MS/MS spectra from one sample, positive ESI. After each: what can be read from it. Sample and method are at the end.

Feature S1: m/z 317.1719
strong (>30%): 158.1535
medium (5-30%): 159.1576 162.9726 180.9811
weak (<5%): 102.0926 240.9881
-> Tentative composition C17H26NaO4+. This ion alone may not settle the call. Some main peaks are unassigned, so the spectrum may be mixed. Retention 3.3 min.

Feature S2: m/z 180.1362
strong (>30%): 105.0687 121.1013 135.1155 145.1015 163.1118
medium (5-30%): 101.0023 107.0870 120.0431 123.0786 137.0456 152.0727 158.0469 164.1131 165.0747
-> The ion is C9H19NNaO+. This ion alone may not settle the call. Retention 3.3 min.

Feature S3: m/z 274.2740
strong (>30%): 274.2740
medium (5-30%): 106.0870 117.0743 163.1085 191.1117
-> The ion is C16H36NO2+. Retention 3.3 min.

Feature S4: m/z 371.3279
strong (>30%): 268.2642 [C17H34NO+]
medium (5-30%): 211.2067 [C14H27O+] 269.2657 371.3298 [precursor]
-> Tentative composition C21H43N2O3+. Retention 3.8 min.

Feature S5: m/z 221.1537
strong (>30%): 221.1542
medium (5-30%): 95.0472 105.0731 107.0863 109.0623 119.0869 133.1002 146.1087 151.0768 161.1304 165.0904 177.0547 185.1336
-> The ion is C14H21O2+. A better scan would help confirm this. Retention 3.9 min.

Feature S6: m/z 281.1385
strong (>30%): 105.0688 [C8H9+] 133.0648 [C9H9O+]
medium (5-30%): 116.0048 134.0693 149.0222 [C8H5O3+] 162.9734
weak (<5%): 152.9470
-> Likely formula C15H20O5 ([M+H]+, ion C15H21O5+). Retention 4.4 min.

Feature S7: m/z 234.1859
strong (>30%): 105.0338 [C7H5O+] 234.1857 [precursor]
medium (5-30%): 178.1223 [C11H16NO+ (C4H8 lost)]
weak (<5%): 104.0510 106.0354 122.0598 [C7H8NO+] 128.1452 179.1280
-> Tentatively N,N-dibutylbenzamide, CCCCN(CCCC)C(=O)c1ccccc1 (C15H23NO, [M+H]+). Retention 4.5 min.
Ranked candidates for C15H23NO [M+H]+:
N,N-dibutylbenzamide, CCCCN(CCCC)C(=O)c1ccccc1 (0.51)
not listed (0.49)

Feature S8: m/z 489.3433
strong (>30%): 256.1676 [C15H23NNaO+]
medium (5-30%): 172.0957 254.0995 255.1026 257.1680 258.1731 274.1773 [C15H25NNaO2+] 275.1797
-> Likely formula C15H23NO ([2M+Na]+, ion C30H46N2NaO2+). This ion alone may not settle the call. Retention 4.5 min.

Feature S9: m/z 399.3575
strong (>30%): 296.2962 [C19H38NO+]
medium (5-30%): 297.2976 298.3048 399.3585 [precursor]
-> Likely pendecamaine, CCCCCCCCCCCCCCCC(=O)NCCC[N+](C)(C)CC(=O)[O-] or a close isomer (C23H46N2O3, [M+H]+). Retention 5.0 min.
Ranked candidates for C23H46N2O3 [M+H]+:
pendecamaine, CCCCCCCCCCCCCCCC(=O)NCCC[N+](C)(C)CC(=O)[O-] (0.80)
not listed (0.20)

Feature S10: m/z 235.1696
strong (>30%): 235.1699 [precursor]
medium (5-30%): 179.1063 [C11H15O2+ (C4H8 lost)]
weak (<5%): 105.0343 [C7H5O+] 105.0732 166.0633 177.0891 180.1087 219.1360
-> [M+H]+ of C15H22O2; a weak lead is 3,5-Ditert-butyl-4-hydroxybenzaldehyde, CC(C)(C)c1cc(C=O)cc(C(C)(C)C)c1O or something close to it. A better scan would help confirm this. Retention 5.3 min.
Ranked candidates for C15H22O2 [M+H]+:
3,5-Ditert-butyl-4-hydroxybenzaldehyde, CC(C)(C)c1cc(C=O)cc(C(C)(C)C)c1O (0.43)
3,5-Di-tert-butylsalicylaldehyde, CC(C)(C)c1cc(C=O)c(O)c(C(C)(C)C)c1 (0.13)
3,5-Di-tert-butylbenzoic acid, CC(C)(C)c1cc(C(=O)O)cc(C(C)(C)C)c1 (0.05)
not listed (0.39)

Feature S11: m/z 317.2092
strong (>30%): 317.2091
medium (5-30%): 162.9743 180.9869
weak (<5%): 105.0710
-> Tentative composition C18H30NaO3+. A better scan would help confirm this. Retention 5.6 min.

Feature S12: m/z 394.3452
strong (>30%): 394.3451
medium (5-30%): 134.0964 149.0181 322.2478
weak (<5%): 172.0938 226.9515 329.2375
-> Tentative composition C28H44N+. Retention 11.0 min.

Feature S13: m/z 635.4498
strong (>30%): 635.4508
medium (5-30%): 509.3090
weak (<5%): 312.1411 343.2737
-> The ion is C35H64NaO8+. A better scan would help confirm this. Retention 11.1 min.

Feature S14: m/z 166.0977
strong (>30%): 124.0870 [C6H10N3+ (C2H2O lost)]
medium (5-30%): 107.0614 [C6H7N2+ (C2H5NO lost)] 122.0809 123.0816 125.0865 147.0934 148.0878 [C8H10N3+ (H2O lost)] 150.0699 164.1156 166.0965 [precursor]
-> Likely formula C8H11N3O ([M+H]+, ion C8H12N3O+). A better scan would help confirm this. Retention 12.1 min.

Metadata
Source: Cyanobacteria
MS platform: maXis
Data set: Cyanobacteria Plate 32 33 34
Repository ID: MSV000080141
